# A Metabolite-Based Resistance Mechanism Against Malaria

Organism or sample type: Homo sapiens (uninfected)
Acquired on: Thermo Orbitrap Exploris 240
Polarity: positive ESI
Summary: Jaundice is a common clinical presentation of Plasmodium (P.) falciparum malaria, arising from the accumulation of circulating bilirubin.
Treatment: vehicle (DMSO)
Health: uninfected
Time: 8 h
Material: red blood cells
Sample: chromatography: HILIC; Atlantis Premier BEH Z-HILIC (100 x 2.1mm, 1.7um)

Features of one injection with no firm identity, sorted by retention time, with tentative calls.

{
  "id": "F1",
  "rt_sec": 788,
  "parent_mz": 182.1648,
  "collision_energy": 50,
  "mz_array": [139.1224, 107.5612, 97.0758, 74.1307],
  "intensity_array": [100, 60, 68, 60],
  "ann": ["C8H15N2+ (C2H5N lost)", "", "C5H9N2+ (C5H11N lost)", ""]
}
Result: Ion formula C10H20N3+; adduct and structure open. Estimated probability 0.99.

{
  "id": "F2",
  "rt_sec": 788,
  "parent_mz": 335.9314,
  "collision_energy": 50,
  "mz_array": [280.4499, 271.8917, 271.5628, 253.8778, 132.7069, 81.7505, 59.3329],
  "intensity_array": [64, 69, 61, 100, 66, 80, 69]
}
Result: Reads as inorganic or metal-containing ion. Estimated probability 0.80.

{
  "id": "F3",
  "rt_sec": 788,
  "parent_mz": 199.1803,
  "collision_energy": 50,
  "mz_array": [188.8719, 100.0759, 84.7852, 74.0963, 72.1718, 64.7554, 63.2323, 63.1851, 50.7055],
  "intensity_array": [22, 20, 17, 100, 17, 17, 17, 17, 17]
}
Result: Ion C11H23N2O+, likely [M+H]+ of C11H22N2O; structure open. Some main peaks are unassigned, so the spectrum may be mixed.

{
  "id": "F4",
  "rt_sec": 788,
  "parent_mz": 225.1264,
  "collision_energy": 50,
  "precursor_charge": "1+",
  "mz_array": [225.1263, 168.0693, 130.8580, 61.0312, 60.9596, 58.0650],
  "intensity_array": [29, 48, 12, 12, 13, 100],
  "ann": ["precursor", "C5H14NO3S+ (C3H7N lost)", "", "", "", "C3H8N+ (C5H13NO3S lost)"]
}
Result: Ion C8H21N2O3S+, likely [M+H]+ of C8H20N2O3S; structure open. Estimated probability 0.73.

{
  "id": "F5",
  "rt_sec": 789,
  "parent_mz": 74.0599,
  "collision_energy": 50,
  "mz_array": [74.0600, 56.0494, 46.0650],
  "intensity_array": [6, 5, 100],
  "ann": ["precursor", "C3H6N+ (H2O lost)", "C2H8N+ (CO lost)"]
}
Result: Ion C3H8NO+, likely [M+H]+ of C3H7NO; structure open. Estimated probability 0.97. The spectrum may be mixed.
Possible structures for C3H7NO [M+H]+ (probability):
  Dimethylformamide, CN(C)C=O 33%
  N-Methylacetamide, CNC(C)=O 13%
  Aminoacetone, CC(=O)CN 4%
  Propanamide, CCC(N)=O 3%
  not listed 47%

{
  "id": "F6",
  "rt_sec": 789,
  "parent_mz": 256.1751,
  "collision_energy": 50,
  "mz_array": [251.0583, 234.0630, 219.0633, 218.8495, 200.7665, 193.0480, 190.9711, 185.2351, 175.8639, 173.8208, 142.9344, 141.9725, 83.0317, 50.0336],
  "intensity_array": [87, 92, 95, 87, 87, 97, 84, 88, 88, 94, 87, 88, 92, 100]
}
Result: Ion formula C10H26NO6+; adduct and structure open. Another ion of the same compound would help confirm this. Some main peaks are unassigned, so the spectrum may be mixed.

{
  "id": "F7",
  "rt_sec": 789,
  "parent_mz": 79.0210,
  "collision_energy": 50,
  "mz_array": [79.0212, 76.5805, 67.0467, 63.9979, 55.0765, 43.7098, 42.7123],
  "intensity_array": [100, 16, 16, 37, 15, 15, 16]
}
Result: Ion C2H7OS+, likely [M+H]+ of C2H6OS; structure open.

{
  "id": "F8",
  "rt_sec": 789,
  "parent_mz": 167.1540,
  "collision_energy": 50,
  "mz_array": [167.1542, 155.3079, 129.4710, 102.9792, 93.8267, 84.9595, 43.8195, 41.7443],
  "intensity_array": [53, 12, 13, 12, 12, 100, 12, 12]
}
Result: Reads as inorganic or metal-containing ion. A better scan would help confirm this. Estimated probability 0.78. The spectrum may be mixed.

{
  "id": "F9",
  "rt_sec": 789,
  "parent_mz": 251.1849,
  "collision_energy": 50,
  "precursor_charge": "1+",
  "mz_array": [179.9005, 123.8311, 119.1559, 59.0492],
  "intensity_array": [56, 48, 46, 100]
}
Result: Ion formula probably C12H27O5+. Some main peaks are unassigned, so the spectrum may be mixed.

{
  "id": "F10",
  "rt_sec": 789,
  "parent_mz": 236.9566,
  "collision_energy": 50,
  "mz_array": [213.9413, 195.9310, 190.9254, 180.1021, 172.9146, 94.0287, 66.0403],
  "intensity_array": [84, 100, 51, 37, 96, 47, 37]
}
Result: Reads as inorganic or metal-containing ion. Estimated probability 0.80.

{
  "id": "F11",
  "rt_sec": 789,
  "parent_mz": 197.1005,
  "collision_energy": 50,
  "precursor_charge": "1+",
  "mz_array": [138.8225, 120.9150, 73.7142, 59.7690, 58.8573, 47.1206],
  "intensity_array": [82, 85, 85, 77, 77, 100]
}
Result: Ion formula C6H14N4NaO2+; adduct and structure open. A better scan would help confirm this. Some main peaks are unassigned, so the spectrum may be mixed.

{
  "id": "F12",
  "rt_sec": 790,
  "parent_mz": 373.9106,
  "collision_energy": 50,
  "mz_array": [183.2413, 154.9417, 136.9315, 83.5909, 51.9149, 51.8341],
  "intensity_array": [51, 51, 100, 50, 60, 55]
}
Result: Reads as inorganic or metal-containing ion. A better scan would help confirm this. Estimated probability 0.78.

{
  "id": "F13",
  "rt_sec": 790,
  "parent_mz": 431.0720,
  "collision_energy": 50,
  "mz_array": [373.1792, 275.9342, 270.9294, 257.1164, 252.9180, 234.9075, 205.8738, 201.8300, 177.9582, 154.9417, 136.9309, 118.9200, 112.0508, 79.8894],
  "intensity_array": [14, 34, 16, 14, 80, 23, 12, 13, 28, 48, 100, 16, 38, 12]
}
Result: Ion formula probably C11H21N4O10P2+. Some main peaks are unassigned, so the spectrum may be mixed. The spectrum may be mixed.

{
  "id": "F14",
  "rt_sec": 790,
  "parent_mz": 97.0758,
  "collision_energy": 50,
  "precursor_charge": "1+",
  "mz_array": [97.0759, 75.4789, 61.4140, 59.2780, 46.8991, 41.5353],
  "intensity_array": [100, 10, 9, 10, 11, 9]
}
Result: Ion formula C5H9N2+; adduct and structure open. A better scan would help confirm this.

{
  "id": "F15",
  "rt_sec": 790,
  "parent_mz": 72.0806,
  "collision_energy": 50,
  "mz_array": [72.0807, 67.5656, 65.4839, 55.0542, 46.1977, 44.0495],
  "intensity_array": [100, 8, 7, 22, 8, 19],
  "ann": ["precursor", "", "", "C4H7+ (NH3 lost)", "", "C2H6N+ (C2H4 lost)"]
}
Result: Ion C4H10N+, likely [M+H]+ of C4H9N; structure open. Estimated probability 0.88.
Possible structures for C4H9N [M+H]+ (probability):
  Pyrrolidine, C1CCNC1 18%
  butan-1-imine, CCCC=N 3%
  not listed 79%

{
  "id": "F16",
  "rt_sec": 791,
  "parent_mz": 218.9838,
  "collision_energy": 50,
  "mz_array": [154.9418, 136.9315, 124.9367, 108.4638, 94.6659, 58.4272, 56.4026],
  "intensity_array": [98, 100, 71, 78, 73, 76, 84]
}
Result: Reads as inorganic or metal-containing ion. A better scan would help confirm this. Estimated probability 0.78.

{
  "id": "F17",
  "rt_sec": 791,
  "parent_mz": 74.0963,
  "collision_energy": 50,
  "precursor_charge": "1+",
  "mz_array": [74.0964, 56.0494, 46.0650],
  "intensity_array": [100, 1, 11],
  "ann": ["precursor", "", "C2H8N+ (C2H4 lost)"]
}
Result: Ion formula C4H12N+; adduct and structure open. Likely class: Organonitrogen compounds. May be an in-source fragment. Estimated probability 1.00.

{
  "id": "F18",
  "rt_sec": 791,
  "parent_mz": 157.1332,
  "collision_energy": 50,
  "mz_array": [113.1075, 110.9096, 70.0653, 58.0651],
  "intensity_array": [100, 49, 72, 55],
  "ann": ["C6H13N2+ (C2H4O lost)", "", "C4H8N+ (C4H9NO lost)", "C3H8N+ (C5H9NO lost)"]
}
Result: Ion C8H17N2O+, likely [M+H]+ of C8H16N2O; structure open. Estimated probability 0.77.

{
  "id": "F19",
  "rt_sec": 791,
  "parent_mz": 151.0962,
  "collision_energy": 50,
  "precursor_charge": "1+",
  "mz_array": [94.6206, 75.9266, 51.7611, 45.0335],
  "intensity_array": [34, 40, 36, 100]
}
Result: Ion formula C6H15O4+; adduct and structure open. A better scan would help confirm this. Some main peaks are unassigned, so the spectrum may be mixed.

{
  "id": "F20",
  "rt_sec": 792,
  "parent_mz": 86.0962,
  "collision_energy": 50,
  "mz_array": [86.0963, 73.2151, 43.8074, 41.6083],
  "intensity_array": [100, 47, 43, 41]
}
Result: Ion formula probably C5H12N+. A better scan would help confirm this. Some main peaks are unassigned, so the spectrum may be mixed.

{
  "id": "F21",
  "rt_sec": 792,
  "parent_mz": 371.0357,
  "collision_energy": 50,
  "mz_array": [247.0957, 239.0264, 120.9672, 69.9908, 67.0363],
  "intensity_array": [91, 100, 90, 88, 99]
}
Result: Ion formula C10H13N4NaO8P+; adduct and structure open. Another ion of the same compound would help confirm this.

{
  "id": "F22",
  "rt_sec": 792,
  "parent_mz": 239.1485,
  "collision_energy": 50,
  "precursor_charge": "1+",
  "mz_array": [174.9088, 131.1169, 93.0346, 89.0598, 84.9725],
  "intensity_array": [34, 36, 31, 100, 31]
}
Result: Ion C10H23O6+, likely [M+H]+ of C10H22O6; structure open.

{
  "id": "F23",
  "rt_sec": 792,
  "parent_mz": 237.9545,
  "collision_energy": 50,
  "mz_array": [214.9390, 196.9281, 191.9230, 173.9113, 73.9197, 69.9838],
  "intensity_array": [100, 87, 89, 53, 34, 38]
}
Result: Reads as inorganic or metal-containing ion. Estimated probability 0.80.

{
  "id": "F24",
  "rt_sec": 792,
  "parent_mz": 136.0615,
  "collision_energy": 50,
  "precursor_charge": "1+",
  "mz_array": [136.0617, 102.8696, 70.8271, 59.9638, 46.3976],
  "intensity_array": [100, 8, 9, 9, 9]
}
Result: Ion formula C5H6N5+; adduct and structure open. A better scan would help confirm this.

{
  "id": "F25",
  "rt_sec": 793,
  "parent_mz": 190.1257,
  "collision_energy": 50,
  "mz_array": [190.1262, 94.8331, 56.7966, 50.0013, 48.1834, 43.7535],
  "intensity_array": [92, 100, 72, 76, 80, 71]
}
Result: Ion formula C9H20NOS+; adduct and structure open. A better scan would help confirm this. Some main peaks are unassigned, so the spectrum may be mixed.

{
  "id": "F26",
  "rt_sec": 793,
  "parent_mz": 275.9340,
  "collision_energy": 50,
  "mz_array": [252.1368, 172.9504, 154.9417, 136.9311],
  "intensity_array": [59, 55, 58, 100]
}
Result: Reads as inorganic or metal-containing ion. Estimated probability 0.65.

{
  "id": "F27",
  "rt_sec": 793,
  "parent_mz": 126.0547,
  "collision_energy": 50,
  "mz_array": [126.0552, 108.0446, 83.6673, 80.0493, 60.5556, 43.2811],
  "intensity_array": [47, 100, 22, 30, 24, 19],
  "ann": ["precursor", "C6H6NO+ (H2O lost)", "", "C5H6N+ (CH2O2 lost)", "", ""]
}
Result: Ion C6H8NO2+, likely [M+H]+ of C6H7NO2; structure open. Estimated probability 0.98. The spectrum may be mixed.

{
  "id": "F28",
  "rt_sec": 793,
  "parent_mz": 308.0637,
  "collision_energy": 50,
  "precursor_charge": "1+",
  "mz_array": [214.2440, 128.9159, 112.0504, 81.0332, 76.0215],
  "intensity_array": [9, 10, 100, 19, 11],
  "ann": ["", "", "C4H6N3O+ (piece *n1ccc(N)nc1=O)", "C5H5O+", ""]
}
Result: [M+H]+ of C9H14N3O7P, probably 2'-deoxycytidine 5'-monophosphate, Nc1ccn(C2CC(O)C(COP(=O)(O)O)O2)c(=O)n1. Estimated probability 0.74.
Possible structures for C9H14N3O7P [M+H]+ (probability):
  2'-deoxycytidine 5'-monophosphate, Nc1ccn(C2CC(O)C(COP(=O)(O)O)O2)c(=O)n1 74%
  not listed 26%

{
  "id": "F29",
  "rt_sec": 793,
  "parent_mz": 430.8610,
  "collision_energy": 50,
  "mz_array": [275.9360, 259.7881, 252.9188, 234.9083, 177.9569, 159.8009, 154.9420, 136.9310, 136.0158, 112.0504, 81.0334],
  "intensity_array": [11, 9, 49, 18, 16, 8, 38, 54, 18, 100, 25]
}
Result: Reads as inorganic or metal-containing ion. Estimated probability 0.80. The spectrum may be mixed.
